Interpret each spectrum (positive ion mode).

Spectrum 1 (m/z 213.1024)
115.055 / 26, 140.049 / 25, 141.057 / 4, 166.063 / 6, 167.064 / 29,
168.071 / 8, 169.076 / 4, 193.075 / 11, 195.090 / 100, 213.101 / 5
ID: Composition C13H13N2O+; not identified further. This ion alone may not settle the call. Elutes at 9.5 min.

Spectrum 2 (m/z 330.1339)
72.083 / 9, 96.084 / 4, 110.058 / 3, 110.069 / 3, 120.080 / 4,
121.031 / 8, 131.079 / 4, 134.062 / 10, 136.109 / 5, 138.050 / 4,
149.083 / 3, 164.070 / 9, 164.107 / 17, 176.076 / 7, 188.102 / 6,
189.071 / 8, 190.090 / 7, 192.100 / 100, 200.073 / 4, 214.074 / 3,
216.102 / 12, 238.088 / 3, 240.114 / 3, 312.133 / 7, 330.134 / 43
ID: Ion C18H20NO5+, likely [M+H]+ of C18H19NO5; structure open. Elutes at 9.4 min.

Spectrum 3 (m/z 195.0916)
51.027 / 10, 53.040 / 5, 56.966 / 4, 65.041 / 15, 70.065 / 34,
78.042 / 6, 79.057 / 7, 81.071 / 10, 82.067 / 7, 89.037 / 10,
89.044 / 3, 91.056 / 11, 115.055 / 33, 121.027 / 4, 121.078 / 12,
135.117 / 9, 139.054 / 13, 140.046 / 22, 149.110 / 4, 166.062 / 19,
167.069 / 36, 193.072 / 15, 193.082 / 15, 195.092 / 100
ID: Best ion formula, uncertain: C13H11N2+. Elutes at 9.5 min.

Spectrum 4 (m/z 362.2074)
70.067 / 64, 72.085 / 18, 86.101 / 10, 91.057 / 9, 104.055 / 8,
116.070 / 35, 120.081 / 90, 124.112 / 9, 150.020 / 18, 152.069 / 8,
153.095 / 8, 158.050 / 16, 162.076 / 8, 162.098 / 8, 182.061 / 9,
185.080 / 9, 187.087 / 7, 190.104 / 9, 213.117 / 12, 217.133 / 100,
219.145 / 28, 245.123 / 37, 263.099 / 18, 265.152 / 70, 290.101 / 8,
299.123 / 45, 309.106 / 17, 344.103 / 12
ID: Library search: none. No formula scored well. Low-mass fragments fit 124.112 C8H14N+, 120.081 C8H10N+, 116.070 C5H10NO2+. Often a marker: 120.081 (phenylalanine immonium); isomers are possible. Elutes at 9.5 min.

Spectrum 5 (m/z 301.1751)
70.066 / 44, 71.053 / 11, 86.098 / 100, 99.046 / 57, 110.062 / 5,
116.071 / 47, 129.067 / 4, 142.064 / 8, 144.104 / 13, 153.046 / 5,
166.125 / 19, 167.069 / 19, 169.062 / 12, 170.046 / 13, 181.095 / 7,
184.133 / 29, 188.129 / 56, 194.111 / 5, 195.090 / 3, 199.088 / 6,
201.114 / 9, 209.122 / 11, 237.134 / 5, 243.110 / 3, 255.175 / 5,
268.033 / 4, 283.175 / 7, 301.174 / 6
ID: Best ion formula, uncertain: C14H25N2O5+. Elutes at 9.5 min.

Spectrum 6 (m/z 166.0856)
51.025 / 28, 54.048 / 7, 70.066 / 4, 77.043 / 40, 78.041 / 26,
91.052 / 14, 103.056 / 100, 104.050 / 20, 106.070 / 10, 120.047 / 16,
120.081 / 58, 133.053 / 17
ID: Best ion formula, uncertain: C9H12NO2+. The call may need more than this one scan. Some main peaks are unassigned, so the spectrum may be mixed. Elutes at 9.4 min.

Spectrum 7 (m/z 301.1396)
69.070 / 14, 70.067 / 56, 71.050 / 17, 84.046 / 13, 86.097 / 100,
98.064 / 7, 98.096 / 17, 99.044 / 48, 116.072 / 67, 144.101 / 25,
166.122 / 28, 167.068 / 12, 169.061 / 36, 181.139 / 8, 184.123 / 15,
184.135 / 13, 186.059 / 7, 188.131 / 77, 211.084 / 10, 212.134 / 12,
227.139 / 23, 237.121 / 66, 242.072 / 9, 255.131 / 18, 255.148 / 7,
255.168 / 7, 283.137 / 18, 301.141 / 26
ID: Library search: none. Tentative formulas, best first: C13H21N2O6+ 0.67. If right, neutral C13H20N2O6, [M+H]+. If C13H21N2O6+: peaks explained: 169.061 C7H9N2O3+, 116.072 C5H10NO2+, 99.044 C5H7O2+, 86.097 C5H12N+. Mass differences fit C2H2O3 to 227.139. Elutes at 9.5 min.

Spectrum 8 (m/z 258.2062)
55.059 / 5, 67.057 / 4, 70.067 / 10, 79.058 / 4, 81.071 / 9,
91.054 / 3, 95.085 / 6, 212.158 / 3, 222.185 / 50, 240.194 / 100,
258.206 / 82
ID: Composition C14H28NO3+; not identified further. A better scan would help confirm this. Elutes at 9.5 min.

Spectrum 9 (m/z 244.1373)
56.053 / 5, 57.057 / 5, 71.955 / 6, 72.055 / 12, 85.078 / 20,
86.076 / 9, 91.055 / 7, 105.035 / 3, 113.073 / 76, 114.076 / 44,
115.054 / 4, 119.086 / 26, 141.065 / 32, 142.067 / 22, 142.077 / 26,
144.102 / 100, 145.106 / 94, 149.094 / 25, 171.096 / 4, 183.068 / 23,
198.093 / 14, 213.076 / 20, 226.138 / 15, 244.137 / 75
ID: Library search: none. No formula scored well. Elutes at 9.4 min.

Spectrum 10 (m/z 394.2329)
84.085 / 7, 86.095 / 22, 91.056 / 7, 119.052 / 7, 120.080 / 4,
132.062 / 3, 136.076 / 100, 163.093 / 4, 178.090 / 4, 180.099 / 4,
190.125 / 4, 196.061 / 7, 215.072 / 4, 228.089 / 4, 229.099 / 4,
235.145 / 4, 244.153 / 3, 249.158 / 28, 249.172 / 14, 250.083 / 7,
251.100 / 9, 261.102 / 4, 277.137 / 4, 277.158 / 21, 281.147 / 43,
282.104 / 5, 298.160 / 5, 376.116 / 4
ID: Best ion formula, uncertain: C20H32N3O5+. The call may need more than this one scan. Elutes at 9.4 min.
Possible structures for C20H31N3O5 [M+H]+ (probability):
  Leu-Val-Tyr, CC(C)CC(N)C(=O)NC(C(=O)NC(Cc1ccc(O)cc1)C(=O)O)C(C)C, p=0.26
  Ile-Val-Tyr, CCC(C)C(N)C(=O)NC(C(=O)NC(Cc1ccc(O)cc1)C(=O)O)C(C)C, p=0.08
  not listed, p=0.66

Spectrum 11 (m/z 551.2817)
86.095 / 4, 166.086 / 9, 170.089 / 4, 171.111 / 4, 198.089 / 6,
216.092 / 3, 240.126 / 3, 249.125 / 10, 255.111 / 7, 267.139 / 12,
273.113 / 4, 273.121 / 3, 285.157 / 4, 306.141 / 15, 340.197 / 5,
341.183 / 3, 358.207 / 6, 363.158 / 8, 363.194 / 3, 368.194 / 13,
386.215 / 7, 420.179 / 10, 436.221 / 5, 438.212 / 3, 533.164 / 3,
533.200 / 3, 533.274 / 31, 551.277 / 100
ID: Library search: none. No formula scored well. Mass differences fit H2O to 533.274. Low-mass fragments fit 86.095 C5H12N+. Elutes at 9.4 min.

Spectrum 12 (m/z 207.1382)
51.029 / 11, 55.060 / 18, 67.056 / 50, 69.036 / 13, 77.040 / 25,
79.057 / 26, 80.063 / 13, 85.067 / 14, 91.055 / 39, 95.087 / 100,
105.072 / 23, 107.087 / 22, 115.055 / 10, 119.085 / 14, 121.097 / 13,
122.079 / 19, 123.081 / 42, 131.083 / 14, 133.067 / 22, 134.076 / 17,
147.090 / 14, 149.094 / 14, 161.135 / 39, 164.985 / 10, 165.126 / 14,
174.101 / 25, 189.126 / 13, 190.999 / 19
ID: Composition C13H19O2+; not identified further. Elutes at 9.4 min.

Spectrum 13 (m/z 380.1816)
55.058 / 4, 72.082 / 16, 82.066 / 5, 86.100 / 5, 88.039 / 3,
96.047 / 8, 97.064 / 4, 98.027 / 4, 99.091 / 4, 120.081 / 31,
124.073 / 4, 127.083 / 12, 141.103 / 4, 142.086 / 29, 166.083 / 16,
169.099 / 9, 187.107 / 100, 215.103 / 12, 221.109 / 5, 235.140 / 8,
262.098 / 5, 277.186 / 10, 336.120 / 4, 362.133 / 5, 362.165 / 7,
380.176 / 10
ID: [M+H]+ of C18H25N3O6; a weak lead is Asp-Val-Phe, CC(C)C(NC(=O)C(N)CC(=O)O)C(=O)NC(Cc1ccccc1)C(=O)O or something close to it. Elutes at 9.5 min.
Possible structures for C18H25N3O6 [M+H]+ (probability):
  Asp-Val-Phe, CC(C)C(NC(=O)C(N)CC(=O)O)C(=O)NC(Cc1ccccc1)C(=O)O, p=0.67
  not listed, p=0.33

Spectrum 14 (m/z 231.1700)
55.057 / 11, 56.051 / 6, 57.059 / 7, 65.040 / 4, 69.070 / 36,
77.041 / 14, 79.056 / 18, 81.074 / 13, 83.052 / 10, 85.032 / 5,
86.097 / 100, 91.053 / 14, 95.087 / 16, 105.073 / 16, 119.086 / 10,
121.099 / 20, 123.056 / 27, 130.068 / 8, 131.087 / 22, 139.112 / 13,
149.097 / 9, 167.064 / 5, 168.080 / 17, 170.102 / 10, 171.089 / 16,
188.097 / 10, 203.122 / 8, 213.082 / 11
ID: Peaks explained: 139.112 C9H15O+, 123.056 C6H7N2O+, 119.086 C9H11+, 95.087 C7H11+, 86.097 C5H12N+, 69.070 C5H9+. Best ion formula, uncertain: C11H23N2O3+. Class: Carboxylic acids and derivatives. Elutes at 9.5 min.

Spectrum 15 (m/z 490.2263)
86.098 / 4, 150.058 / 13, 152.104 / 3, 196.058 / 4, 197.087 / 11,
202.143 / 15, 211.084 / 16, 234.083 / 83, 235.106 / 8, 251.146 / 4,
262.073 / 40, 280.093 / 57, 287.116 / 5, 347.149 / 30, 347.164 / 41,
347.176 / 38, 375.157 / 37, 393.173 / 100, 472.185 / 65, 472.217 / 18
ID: Ion C21H33N5NaO7+, likely [M+Na]+ of C21H33N5O7; structure open. Class: Polypeptides. A better scan would help confirm this. Elutes at 9.4 min.
Possible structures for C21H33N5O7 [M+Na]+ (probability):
  CCC(C)C(NC(=O)C(CCC(N)=O)NC(=O)C1CCC(=O)N1)C(=O)N1CCCC1C(=O)O (in silico), p=0.08
  CC(C)CC(NC(=O)C(CCC(N)=O)NC(=O)C1CCC(=O)N1)C(=O)N1CCCC1C(=O)O (in silico), p=0.05
  not listed, p=0.87

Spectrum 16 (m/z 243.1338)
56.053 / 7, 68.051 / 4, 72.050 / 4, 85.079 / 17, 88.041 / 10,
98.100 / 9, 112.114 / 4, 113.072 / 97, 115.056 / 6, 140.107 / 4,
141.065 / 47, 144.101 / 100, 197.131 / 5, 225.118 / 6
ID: Best ion formula, uncertain: C11H19N2O4+. The call may need more than this one scan. Elutes at 9.4 min.

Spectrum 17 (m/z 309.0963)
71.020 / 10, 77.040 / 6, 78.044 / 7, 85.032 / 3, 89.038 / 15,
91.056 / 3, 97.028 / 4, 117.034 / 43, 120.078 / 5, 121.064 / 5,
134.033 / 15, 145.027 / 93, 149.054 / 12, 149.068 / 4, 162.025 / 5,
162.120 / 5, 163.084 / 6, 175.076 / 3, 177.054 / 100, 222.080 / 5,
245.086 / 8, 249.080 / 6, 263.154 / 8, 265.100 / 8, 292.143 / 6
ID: Composition C15H17O7+; not identified further. A better scan would help confirm this. Elutes at 9.4 min.

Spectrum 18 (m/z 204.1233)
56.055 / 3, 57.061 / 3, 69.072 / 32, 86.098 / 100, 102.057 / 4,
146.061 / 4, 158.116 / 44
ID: Best ion formula, uncertain: C9H18NO4+. This ion alone may not settle the call. Some main peaks are unassigned, so the spectrum may be mixed. Elutes at 9.5 min.

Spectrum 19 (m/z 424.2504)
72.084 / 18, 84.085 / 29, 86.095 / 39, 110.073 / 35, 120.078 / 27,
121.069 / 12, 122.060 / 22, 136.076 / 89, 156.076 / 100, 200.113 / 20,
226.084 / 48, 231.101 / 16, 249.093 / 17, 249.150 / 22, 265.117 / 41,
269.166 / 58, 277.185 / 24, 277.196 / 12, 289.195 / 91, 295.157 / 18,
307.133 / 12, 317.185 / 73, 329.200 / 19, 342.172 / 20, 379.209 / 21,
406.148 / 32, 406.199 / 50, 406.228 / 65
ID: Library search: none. No formula scored well. Elutes at 9.4 min.

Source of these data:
Source given for the study: vinegar
Acquired on: Agilent 5977B,  TripleTOF5600
This injection: material: commercial vinegar
Dataset: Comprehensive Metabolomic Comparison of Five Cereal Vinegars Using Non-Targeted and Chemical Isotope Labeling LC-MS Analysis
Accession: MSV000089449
